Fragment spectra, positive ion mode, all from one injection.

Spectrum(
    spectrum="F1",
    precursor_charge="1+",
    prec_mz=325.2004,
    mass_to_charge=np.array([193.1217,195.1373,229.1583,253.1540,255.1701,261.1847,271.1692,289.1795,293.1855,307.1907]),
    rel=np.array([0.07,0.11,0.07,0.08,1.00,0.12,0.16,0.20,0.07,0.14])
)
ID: Neutral losses: H2O to 307.1907, 2 H2O to 289.1795, 3 H2O to 271.1692, CH2O2 + H2O to 261.1847. Eluted at 497 s.

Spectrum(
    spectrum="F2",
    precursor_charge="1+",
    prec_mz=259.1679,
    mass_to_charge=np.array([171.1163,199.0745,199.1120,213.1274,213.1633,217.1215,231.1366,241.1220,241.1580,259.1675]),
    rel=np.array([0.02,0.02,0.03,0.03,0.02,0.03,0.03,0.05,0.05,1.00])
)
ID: Neutral losses: H2O to 241.1580, C2H4 to 231.1366, C3H6 to 217.1215, CH2O2 to 213.1633. By mass alone: 171.1163 C13H15+. Eluted at 488 s.

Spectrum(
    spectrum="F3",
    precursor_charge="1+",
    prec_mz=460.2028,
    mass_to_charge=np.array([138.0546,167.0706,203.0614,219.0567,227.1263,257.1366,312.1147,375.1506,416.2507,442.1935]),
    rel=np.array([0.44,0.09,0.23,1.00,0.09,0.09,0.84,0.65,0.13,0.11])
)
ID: By mass alone: 138.0546 C7H8NO2+. Eluted at 498 s.

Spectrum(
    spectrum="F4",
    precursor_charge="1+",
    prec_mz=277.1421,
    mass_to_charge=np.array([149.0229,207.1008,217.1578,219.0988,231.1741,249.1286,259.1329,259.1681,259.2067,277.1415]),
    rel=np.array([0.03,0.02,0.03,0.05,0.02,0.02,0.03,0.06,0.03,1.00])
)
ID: Tentative composition C16H21O4+. This scan alone may not settle the call. Eluted at 491 s.
Peak assignments: 149.0229 = C8H5O3+; 207.1008 = C12H15O3+ (loss of C4H6O); 259.1329 = C16H19O3+ (loss of H2O); 277.1415 = C16H21O4+ precursor

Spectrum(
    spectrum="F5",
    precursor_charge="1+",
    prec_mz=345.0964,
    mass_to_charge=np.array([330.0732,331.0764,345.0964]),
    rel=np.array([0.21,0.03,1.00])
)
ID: Tentatively Eupatilin, COc1ccc(-c2cc(=O)c3c(O)c(OC)c(O)cc3o2)cc1OC or a related isomer (C18H16O7, [M+H]+). Eluted at 496 s.
Peak assignments: 330.0732 = C17H14O7+•; 345.0964 = C18H17O7+ precursor

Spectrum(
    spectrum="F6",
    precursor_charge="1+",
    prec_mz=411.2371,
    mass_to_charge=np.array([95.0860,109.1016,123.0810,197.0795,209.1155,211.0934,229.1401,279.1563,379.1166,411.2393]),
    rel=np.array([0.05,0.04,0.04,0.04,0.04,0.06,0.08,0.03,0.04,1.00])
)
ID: The ion is C22H35O7+. This ion alone may not settle the call. Eluted at 486 s.

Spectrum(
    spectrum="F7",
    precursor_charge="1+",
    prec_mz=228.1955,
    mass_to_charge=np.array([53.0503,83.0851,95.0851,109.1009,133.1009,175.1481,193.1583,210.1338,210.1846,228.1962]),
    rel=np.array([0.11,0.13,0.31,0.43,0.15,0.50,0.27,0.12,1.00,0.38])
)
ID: Likely formula C13H25NO2 ([M+H]+, ion C13H26NO2+). Eluted at 495 s.
Peak assignments: 83.0851 = C6H11+; 95.0851 = C7H11+; 109.1009 = C8H13+; 133.1009 = C10H13+ (loss of C3H13NO2); 175.1481 = C13H19+ (loss of 2 H2O + NH3); 193.1583 = C13H21O+ (loss of H2O + NH3); 210.1846 = C13H24NO+ (loss of H2O); 228.1962 = C13H26NO2+ precursor
Structure candidates for C13H25NO2 [M+H]+, most likely first: 13-aminotridec-8-enoic acid, NCCCCC=CCCCCCCC(=O)O, p=0.45; something else, p=0.55

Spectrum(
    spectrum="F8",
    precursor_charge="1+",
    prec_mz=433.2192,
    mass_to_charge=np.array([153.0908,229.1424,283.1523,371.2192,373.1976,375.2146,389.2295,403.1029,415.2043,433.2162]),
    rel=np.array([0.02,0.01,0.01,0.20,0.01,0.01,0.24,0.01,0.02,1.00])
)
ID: Neutral losses: CO2 to 389.2295. By mass alone: 153.0908 C9H13O2+. Eluted at 485 s.

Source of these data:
Source given for the study: environmental samples
Acquired on: LTQ Orbitrap Elite
Material: aerosol
Setting: coastal air
Method: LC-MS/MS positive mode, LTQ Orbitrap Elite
Latitude and longitude as deposited: 32.87 N, 117.25 W
Dataset: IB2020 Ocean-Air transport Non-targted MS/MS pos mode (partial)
